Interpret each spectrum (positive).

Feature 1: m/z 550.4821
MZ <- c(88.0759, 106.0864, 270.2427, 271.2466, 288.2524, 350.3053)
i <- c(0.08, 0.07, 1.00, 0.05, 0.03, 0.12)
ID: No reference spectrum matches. Tentative formulas, best first: C34H64NO4+, score 0.87. If C34H64NO4+: fragment formulas: 350.3053 C22H40NO2+, 270.2427 C16H32NO2+. RT 6.7 min.

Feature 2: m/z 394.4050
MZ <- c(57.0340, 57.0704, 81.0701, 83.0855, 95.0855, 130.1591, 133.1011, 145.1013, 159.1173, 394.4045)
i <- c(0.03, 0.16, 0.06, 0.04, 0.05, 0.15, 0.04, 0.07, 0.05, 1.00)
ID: Ion formula probably C26H52NO+. RT 6.8 min.
Assigned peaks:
m/z 394.4045 C26H52NO+ precursor
m/z 133.1011 C10H13+
m/z 130.1591 C8H20N+
m/z 95.0855 C7H11+
m/z 83.0855 C6H11+
m/z 81.0701 C6H9+
m/z 57.0704 C4H9+
m/z 57.0340 C3H5O+
Structure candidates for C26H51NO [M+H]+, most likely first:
N-octyloctadec-9-enamide, CCCCCCCCC=CCCCCCCCC(=O)NCCCCCCCC, p=0.39
something else, p=0.61

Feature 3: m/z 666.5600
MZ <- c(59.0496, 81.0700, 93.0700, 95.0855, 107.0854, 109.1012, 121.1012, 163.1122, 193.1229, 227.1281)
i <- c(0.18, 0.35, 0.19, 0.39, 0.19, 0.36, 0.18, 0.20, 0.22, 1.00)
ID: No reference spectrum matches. No confident formula. Small ions: 163.1122 C11H15O+, 109.1012 C8H13+, 107.0854 C8H11+, 95.0855 C7H11+, 93.0700 C7H9+, 81.0700 C6H9+, 59.0496 C3H7O+. RT 7.0 min.

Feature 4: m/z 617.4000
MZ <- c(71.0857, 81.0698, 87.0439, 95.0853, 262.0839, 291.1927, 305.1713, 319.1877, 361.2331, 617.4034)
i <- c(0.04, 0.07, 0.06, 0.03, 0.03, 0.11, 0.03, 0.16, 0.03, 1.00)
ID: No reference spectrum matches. No confident formula. Small ions: 95.0853 C7H11+, 87.0439 C4H7O2+, 81.0698 C6H9+, 71.0857 C5H11+. RT 7.0 min.

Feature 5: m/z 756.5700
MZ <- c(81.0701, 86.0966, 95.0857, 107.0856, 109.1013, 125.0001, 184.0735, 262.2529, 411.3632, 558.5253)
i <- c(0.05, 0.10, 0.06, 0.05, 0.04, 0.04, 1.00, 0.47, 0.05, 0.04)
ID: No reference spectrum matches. Tentative formulas, best first: C46H79NO5P+, score 0.09. Small ions: 95.0857 C7H11+, 86.0966 C5H12N+, 81.0701 C6H9+. RT 7.1 min.

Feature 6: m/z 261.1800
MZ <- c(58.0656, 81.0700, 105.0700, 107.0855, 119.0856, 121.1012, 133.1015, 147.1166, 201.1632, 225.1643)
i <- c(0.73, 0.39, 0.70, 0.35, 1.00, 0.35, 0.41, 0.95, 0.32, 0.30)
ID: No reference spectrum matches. Tentative formulas, best first: C12H25N2O4+, score 0.17. Small ions: 81.0700 C6H9+, 58.0656 C3H8N+. RT 7.1 min.

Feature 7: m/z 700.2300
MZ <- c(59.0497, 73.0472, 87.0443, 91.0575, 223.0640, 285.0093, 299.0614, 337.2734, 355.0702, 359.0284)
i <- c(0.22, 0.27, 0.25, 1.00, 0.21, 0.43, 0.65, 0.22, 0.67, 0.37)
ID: Reads as siloxane background ion. RT 7.1 min.

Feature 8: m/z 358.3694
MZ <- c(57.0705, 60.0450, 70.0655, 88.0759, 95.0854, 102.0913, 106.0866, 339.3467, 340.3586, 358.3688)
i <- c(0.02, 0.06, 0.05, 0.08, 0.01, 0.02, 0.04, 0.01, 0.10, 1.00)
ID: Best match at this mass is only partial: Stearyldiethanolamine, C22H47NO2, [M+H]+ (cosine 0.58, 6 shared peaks). Tentative formulas, best first: C22H48NO2+, score 0.89. The first would be C22H47NO2 as [M+H]+. If C22H48NO2+: main product ions: 340.3586 C22H46NO+, 106.0866 C4H12NO2+, 102.0913 C5H12NO+, 95.0854 C7H11+, 88.0759 C4H10NO+, 70.0655 C4H8N+, 60.0450 C2H6NO+, 57.0705 C4H9+. Precursor loses H2O to 340.3586. RT 7.2 min.

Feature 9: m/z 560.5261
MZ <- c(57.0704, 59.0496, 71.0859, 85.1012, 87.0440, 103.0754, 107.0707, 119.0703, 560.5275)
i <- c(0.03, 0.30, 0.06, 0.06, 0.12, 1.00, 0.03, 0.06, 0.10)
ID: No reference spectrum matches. Tentative formulas, best first: C33H70NO5+, score 0.72. The first would be C33H66O5 as [M+NH4]+. If C33H70NO5+: assigned ions: 119.0703 C5H11O3+, 103.0754 C5H11O2+, 87.0440 C4H7O2+, 85.1012 C6H13+, 71.0859 C5H11+, 59.0496 C3H7O+. RT 7.5 min.

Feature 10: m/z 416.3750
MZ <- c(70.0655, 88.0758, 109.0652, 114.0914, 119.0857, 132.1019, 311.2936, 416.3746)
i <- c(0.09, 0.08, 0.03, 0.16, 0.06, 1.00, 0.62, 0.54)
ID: Tentatively CCCCCCCCCCCCCCCCCC(=O)OCCN(CCO)CCO or a related isomer (C24H49NO4, [M+H]+). Class: Fatty Acyls. RT 7.6 min.
Assigned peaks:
m/z 416.3746 C24H50NO4+ precursor
m/z 311.2936 C20H39O2+
m/z 132.1019 C6H14NO2+
m/z 119.0857 C9H11+
m/z 114.0914 C6H12NO+
m/z 88.0758 C4H10NO+
m/z 70.0655 C4H8N+
Structure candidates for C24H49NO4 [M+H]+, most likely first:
CCCCCCCCCCCCCCCCCC(=O)OCCN(CCO)CCO, p=0.63
something else, p=0.37

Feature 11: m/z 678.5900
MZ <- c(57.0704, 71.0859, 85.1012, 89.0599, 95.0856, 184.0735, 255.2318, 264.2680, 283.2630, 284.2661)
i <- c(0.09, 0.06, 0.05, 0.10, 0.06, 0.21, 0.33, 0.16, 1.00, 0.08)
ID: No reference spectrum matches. Tentative formulas, best first: C38H80NO8+, score 0.14. Small ions: 95.0856 C7H11+, 89.0599 C4H9O2+, 85.1012 C6H13+, 71.0859 C5H11+, 57.0704 C4H9+. RT 7.6 min.

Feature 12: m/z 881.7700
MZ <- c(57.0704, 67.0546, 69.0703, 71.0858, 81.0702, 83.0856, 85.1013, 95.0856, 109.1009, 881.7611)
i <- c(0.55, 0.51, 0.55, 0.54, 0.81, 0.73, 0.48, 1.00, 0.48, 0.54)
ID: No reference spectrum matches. No confident formula. Small ions: 109.1009 C8H13+, 95.0856 C7H11+, 85.1013 C6H13+, 83.0856 C6H11+, 81.0702 C6H9+, 71.0858 C5H11+, 69.0703 C5H9+, 67.0546 C5H7+, 57.0704 C4H9+. RT 7.6 min.

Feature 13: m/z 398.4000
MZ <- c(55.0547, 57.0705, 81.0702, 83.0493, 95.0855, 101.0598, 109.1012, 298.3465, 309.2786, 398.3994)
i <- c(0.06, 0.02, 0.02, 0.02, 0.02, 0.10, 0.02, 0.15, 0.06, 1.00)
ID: Ion formula probably C25H52NO2+. Class: Fatty Acyls. RT 7.6 min.
Assigned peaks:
m/z 398.3994 C25H52NO2+ precursor
m/z 298.3465 C20H44N+
m/z 109.1012 C8H13+
m/z 101.0598 C5H9O2+
m/z 95.0855 C7H11+
m/z 83.0493 C5H7O+
m/z 81.0702 C6H9+
m/z 57.0705 C4H9+
m/z 55.0547 C4H7+
Structure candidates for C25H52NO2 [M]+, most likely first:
CCCCCCCCCCCCCCCCCC[N+](C)(C)CCCCC(=O)O (in silico), p=0.20
something else, p=0.80

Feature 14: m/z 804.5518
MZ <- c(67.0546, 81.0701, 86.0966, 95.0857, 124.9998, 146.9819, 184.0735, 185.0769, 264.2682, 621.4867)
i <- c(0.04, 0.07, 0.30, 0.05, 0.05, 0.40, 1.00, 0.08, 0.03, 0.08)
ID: Ion formula probably C44H80NNaO8P+. Class: Glycerophospholipids. RT 7.7 min.
Assigned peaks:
m/z 146.9819 C2H5NaO4P+
m/z 95.0857 C7H11+
m/z 86.0966 C5H12N+
m/z 81.0701 C6H9+
m/z 67.0546 C5H7+

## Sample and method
Organism: Homo sapiens
Acquired on: Q Exactive
Preparation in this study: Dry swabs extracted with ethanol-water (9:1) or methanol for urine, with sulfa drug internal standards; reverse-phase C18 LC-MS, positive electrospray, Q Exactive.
Clinical group: healthy
Material: arm skin
Method: C18 positive ESI, Q Exactive
Extract: ethanol-water (9:1)
Project: Amerindians UrbanizationGradient
Accession: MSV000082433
